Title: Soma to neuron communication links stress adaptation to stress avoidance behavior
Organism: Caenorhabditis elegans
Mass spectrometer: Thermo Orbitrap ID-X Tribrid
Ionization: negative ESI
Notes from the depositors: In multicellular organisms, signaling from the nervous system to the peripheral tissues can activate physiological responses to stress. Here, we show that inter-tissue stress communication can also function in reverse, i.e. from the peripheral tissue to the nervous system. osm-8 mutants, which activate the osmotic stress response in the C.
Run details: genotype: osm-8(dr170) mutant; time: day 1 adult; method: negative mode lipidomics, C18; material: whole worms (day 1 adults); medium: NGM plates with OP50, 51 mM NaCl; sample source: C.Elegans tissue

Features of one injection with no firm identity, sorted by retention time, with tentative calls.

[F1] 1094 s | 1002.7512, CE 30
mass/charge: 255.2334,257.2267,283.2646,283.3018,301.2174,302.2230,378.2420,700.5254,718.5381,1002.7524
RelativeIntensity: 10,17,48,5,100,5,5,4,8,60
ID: Likely formula C59H106NO9P ([M-H]-, ion C59H105NO9P-). Likely class: Glycerophospholipids. (p = 0.98).
Chance of each structure for C59H106NO9P [M-H]-: CCC=CCC=CCC=CCC=CCC=CCCCC(=O)OC(COC(=O)CCCCCCCCCCCCCCCCC)COP(=O)(O)OCCNC(=O)CCCCCCCCCCCCCCC 28%; CCC=CCC=CCC=CCC=CCC=CCCCC(=O)OCC(COP(=O)(O)OCCNC(=O)CCCCCCCCCCCCCCC)OC(=O)CCCCCCCCCCCCCCCCC 13%; something else 59%
Annotated peaks: 255.2334 = C16H31O2-; 257.2267 = C19H29-; 283.2646 = C18H35O2-; 301.2174 = C20H29O2-; 378.2420 = C18H37NO5P-; 718.5381 = C39H77NO8P-; 1002.7524 = C59H105NO9P- (precursor)

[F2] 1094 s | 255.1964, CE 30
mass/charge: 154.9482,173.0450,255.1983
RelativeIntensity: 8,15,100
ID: Best ion formula, uncertain: C15H27O3-. A better scan would help confirm this. The spectrum may be mixed.

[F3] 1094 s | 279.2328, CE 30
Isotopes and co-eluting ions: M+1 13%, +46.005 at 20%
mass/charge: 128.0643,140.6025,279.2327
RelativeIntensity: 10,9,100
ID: Composition C18H31O2-; not identified further. May be an in-source fragment.

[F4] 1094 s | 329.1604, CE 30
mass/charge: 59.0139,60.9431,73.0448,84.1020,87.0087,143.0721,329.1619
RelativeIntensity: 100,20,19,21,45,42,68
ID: Composition C16H25O7-; not identified further. A better scan would help confirm this. (p = 0.94) The spectrum may be mixed.
Annotated peaks: 59.0139 = C2H3O2-; 87.0087 = C3H3O3-; 143.0721 = C7H11O3- (loss of C9H14O4); 329.1619 = C16H25O7- (precursor)

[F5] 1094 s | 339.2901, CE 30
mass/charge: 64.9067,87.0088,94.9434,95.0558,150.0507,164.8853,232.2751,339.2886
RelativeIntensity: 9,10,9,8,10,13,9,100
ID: Best ion formula, uncertain: C21H39O3-. A better scan would help confirm this. The spectrum may be mixed.

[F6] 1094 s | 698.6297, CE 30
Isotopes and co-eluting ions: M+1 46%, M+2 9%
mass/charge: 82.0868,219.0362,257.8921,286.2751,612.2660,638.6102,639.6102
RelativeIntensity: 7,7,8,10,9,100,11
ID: A weak lead: Cer 40:0;O3, C40H81NO4, [M+CH3COO]-. A better scan would help confirm this. (p = 0.67).
Annotated peaks: 286.2751 = C17H36NO2-; 638.6102 = C40H80NO4- (loss of C2H4O2)

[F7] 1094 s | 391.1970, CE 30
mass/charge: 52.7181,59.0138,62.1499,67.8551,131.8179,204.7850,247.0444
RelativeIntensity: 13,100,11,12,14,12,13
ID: Best ion formula, uncertain: C18H31O9-. (p = 0.54) The spectrum may be mixed.
Annotated peaks: 59.0138 = C2H3O2-

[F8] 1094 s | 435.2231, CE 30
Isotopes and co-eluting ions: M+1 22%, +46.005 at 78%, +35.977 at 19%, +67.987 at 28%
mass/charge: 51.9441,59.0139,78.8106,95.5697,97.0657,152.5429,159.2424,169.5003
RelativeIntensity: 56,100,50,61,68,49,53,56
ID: Best ion formula, uncertain: C20H35O10-. A better scan would help confirm this. Some main peaks are unassigned, so the spectrum may be mixed.
